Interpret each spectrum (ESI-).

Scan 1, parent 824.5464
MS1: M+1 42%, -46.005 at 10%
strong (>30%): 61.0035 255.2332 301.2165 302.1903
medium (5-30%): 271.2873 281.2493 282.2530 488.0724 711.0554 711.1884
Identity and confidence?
Best ion formula, uncertain: C45H79NO10P-. tR 9.2 min.

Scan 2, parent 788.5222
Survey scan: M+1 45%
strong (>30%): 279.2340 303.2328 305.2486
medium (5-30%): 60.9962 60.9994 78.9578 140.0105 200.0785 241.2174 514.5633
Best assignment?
Composition C45H75NO8P-; not identified further. This scan alone may not settle the call. tR 9.5 min.

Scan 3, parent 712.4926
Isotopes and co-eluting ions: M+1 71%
strong (>30%): 253.2168 279.2333 [C18H31O2-]
medium (5-30%): 60.9964 78.9577 140.0106
weak (<5%): 61.0099 90.9794 276.1082 352.8141 524.1362
Identity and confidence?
Ion C39H71NO8P-, likely [M-H]- of C39H72NO8P; structure open. Likely class: Glycerophospholipids. This scan alone may not settle the call. Confidence 0.93. tR 9.4 min.

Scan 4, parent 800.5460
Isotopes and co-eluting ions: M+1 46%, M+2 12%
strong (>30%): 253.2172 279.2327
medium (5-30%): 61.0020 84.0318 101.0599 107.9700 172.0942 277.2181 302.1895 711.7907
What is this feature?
Best ion formula, uncertain: C43H79NO10P-. Another ion of the same compound would help confirm this. tR 9.2 min.

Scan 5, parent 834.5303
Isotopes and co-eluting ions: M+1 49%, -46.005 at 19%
strong (>30%): 78.9578 152.9947 283.2645 [C18H35O2-]
medium (5-30%): 61.0004 229.1709 281.2502 [C18H33O2-] 299.8566 302.1892 [C15H29NO3P-] 305.2477 419.2581 [C21H40O6P-]
Annotation?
Best ion formula, uncertain: C46H77NO10P-. This spectrum alone may not be enough to confirm it. Confidence 0.66. tR 10.3 min.

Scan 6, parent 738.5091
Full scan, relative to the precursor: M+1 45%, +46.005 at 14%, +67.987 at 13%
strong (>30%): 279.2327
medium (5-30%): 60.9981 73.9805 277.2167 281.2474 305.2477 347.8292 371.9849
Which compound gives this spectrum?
Composition C41H73NO8P-; not identified further. This scan alone may not settle the call. tR 9.6 min.

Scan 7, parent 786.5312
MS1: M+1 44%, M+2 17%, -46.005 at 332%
strong (>30%): 78.9580 152.9949 279.2339 [C18H31O2-] 283.2646 [C18H35O2-]
medium (5-30%): 61.0001 96.9684 111.1397 419.2567 [C21H40O6P-] 437.2736
Best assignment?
Composition C42H77NO10P-; not identified further. Likely class: Glycerophospholipids. This scan alone may not settle the call. Confidence 0.90. tR 10.3 min.

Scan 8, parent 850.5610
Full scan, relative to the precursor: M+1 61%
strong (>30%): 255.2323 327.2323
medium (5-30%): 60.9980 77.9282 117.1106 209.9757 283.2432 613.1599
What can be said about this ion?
Composition C47H81NO10P-; not identified further. This scan alone may not settle the call. tR 9.7 min.

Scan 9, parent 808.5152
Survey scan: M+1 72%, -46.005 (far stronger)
strong (>30%): 78.9581 152.9955 [C3H6O5P-] 281.2487 [C18H33O2-] 283.2645 [C18H35O2-]
medium (5-30%): 60.9970 255.2325 288.2940 301.2168 302.2334 419.2565
Best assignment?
Composition C44H75NO10P-; not identified further. Likely class: Glycerophospholipids. This scan alone may not settle the call. Confidence 0.96. tR 9.5 min.

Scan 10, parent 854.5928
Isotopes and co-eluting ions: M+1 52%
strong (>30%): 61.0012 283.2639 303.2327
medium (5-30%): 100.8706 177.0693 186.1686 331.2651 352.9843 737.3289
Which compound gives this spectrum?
Composition C47H85NO10P-; not identified further. This scan alone may not settle the call. tR 10.3 min.

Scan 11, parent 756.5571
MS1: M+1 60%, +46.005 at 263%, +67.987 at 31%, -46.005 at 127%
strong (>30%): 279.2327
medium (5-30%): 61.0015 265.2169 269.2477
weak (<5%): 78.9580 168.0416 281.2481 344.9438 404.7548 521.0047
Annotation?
Composition C42H79NO8P-; not identified further. This scan alone may not settle the call. tR 10.3 min.

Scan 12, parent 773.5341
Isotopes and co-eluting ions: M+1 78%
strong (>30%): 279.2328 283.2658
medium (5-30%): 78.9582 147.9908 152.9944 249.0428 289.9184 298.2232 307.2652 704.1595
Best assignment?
Composition C42H78O10P-; not identified further. This scan alone may not settle the call. tR 10.2 min.

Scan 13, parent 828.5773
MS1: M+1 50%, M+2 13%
strong (>30%): 255.2317 305.2487 [C20H33O2-]
medium (5-30%): 61.0007 108.0787 224.0692 [C7H15NO5P-] 277.2190 [C18H29O2-] 279.2328 479.1986 656.3568 657.5482 [C42H73O5-]
Identity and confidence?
Ion C45H83NO10P-, likely [M+HCOO]- of C44H82NO8P; structure open. Likely class: Glycerophospholipids. Confidence 0.83. tR 10.1 min.

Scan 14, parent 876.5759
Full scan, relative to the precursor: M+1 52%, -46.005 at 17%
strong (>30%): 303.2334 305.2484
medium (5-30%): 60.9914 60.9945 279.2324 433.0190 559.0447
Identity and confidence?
Best ion formula, uncertain: C49H83NO10P-. This scan alone may not settle the call. tR 9.1 min.

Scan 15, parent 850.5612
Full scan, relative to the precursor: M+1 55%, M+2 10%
strong (>30%): 279.2337 [C18H31O2-] 301.2179 [C20H29O2-] 303.2338 [C20H31O2-]
medium (5-30%): 60.9964 60.9994 102.9967 281.2467 641.2017 689.2737 705.0951
Identity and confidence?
Ion C47H81NO10P-, likely [M+HCOO]- of C46H80NO8P; structure open. Likely class: Glycerophospholipids. Confidence 0.86. tR 9.2 min.

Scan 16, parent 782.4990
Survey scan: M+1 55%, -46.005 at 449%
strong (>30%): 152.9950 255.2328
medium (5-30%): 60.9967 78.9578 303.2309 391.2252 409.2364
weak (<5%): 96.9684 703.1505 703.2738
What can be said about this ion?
Composition C42H73NO10P-; not identified further. Another ion of the same compound would help confirm this. tR 9.1 min.

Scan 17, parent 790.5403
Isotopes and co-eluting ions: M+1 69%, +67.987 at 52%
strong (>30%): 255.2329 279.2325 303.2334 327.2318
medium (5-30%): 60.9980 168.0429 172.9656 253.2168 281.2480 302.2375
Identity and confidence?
Ion C45H77NO8P-, likely [M-H]- of C45H78NO8P; structure open. tR 9.3 min.

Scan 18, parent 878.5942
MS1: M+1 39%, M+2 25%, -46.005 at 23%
strong (>30%): 217.1391 255.2336 [C16H31O2-] 303.2346 [C20H31O2-] 355.2645
medium (5-30%): 156.1926 307.2654 [C20H35O2-] 311.2736 415.4754 603.7068
Annotation?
Best ion formula, uncertain: C49H85NO10P-. Confidence 0.60. tR 9.9 min.

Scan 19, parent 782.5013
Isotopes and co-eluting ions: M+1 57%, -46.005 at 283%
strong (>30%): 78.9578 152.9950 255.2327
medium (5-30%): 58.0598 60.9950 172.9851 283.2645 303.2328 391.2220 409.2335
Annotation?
Composition C42H73NO10P-; not identified further. tR 9.5 min.

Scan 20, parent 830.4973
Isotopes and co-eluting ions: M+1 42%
strong (>30%): 60.9957 279.2324 [C16H32NaO2-] 281.2475 [C16H34NaO2-] 303.2324 [C18H32NaO2-]
medium (5-30%): 78.9579 126.9232 152.9955 300.0236 671.9442 779.9905
What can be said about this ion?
Likely the lipid PE 38:6 (C43H74NO8P, [M-H+HCOONa]-). Another ion of the same compound would help confirm this. Confidence 0.84. tR 9.3 min.

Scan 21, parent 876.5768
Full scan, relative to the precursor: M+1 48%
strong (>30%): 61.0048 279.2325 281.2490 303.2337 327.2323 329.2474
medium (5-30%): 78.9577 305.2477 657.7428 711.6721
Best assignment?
Ion C49H83NO10P-, likely [M+HCOO]- of C48H82NO8P; structure open. tR 9.3 min.

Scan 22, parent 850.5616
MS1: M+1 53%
strong (>30%): 60.9981 255.2329 [C16H31O2-] 327.2326 [C15H36O5P-]
medium (5-30%): 62.0177 476.3603 [C25H50NO7-] 664.3065 709.8552 763.3958
What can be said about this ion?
Tentatively the lipid PC 38:6 (C46H80NO8P, [M+HCOO]-). Confidence 0.51. tR 9.5 min.

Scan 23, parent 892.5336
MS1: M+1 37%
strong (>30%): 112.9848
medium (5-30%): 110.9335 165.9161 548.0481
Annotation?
Composition C46H80NNaO12P-; not identified further. Another ion of the same compound would help confirm this. tR 9.1 min.

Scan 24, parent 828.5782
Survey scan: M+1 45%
strong (>30%): 255.2328 279.2337 [C18H31O2-] 305.2495 [C20H33O2-]
medium (5-30%): 60.9998 70.8810 275.7137 277.2169 281.2477 302.1899 [C15H29NO3P-]
What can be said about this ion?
Ion C45H83NO10P-, likely [M+HCOO]- of C44H82NO8P; structure open. Likely class: Glycerophospholipids. Confidence 0.84. tR 10.3 min.

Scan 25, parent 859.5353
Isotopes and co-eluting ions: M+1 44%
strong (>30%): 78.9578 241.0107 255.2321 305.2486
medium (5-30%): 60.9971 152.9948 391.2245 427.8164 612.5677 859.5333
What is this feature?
Composition C45H80O13P-; not identified further. This scan alone may not settle the call. tR 9.4 min.

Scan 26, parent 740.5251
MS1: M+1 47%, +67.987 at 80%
strong (>30%): 255.2325 277.2172 [C18H29O2-] 279.2327
medium (5-30%): 60.9973 78.9579 168.0424 253.2174 [C16H29O2-] 302.1881
weak (<5%): 53.9894 91.8818
What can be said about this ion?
Ion C41H75NO8P-, likely [M-H]- of C41H76NO8P; structure open. Likely class: Glycerophospholipids. This scan alone may not settle the call. Confidence 0.93. tR 9.2 min.

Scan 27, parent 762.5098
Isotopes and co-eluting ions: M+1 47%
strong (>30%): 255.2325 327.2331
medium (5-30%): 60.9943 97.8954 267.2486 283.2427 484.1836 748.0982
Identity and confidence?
Composition C43H73NO8P-; not identified further. This scan alone may not settle the call. tR 9.8 min.

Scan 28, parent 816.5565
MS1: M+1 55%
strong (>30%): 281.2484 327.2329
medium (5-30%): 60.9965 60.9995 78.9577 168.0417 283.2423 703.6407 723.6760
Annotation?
Composition C47H79NO8P-; not identified further. tR 9.6 min.

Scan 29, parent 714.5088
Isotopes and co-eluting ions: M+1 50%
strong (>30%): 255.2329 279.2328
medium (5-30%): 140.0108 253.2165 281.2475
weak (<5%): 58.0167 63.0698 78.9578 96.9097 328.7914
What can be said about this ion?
Composition C39H73NO8P-; not identified further. This scan alone may not settle the call. tR 10.0 min.

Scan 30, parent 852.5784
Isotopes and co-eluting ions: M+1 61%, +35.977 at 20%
strong (>30%): 283.2653 [C18H35O2-] 301.2176 [C20H29O2-]
medium (5-30%): 218.8352 224.0697 [C7H15NO5P-] 255.2349 [C16H31O2-] 257.2272 303.2345 [C20H31O2-] 329.2492 [C22H33O2-] 373.1135 704.7487
What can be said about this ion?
Tentatively the lipid PC 38:5 (C46H82NO8P, [M+HCOO]-). Confidence 0.55. tR 9.9 min.

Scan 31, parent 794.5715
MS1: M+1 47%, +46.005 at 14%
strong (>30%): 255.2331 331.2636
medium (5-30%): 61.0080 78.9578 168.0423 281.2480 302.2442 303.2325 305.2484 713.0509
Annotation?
Composition C45H81NO8P-; not identified further. This scan alone may not settle the call. tR 10.2 min.

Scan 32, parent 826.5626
strong (>30%): 61.0043 277.2182 [C18H29O2-] 279.2339 [C18H31O2-] 281.2494 [C18H33O2-]
medium (5-30%): 176.1466 201.0667 303.2321 305.2478 429.1763 732.4603
Annotation?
Ion C45H81NO10P-, likely [M+HCOO]- of C44H80NO8P; structure open. Likely class: Glycerophospholipids. Confidence 0.82. tR 9.4 min.

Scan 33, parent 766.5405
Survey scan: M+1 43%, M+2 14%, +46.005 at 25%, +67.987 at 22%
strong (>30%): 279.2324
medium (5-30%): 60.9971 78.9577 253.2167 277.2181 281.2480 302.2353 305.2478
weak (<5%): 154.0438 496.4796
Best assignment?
Composition C43H77NO8P-; not identified further. This scan alone may not settle the call. tR 9.3 min.

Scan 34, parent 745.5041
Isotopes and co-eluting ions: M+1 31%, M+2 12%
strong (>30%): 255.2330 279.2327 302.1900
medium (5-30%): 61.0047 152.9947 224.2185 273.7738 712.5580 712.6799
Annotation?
Composition C40H74O10P-; not identified further. tR 9.5 min.

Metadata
Sample origin: Mus musculus
Mass spectrometer: Thermo Q Exactive HF-X Orbitrap
Strain: C57BL/6J
Genotype: p53 K316P mutant
Material: liver
Extract: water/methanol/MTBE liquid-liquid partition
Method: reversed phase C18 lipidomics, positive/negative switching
Sample: experimental factor(s): p53 K316P m/m
Dataset: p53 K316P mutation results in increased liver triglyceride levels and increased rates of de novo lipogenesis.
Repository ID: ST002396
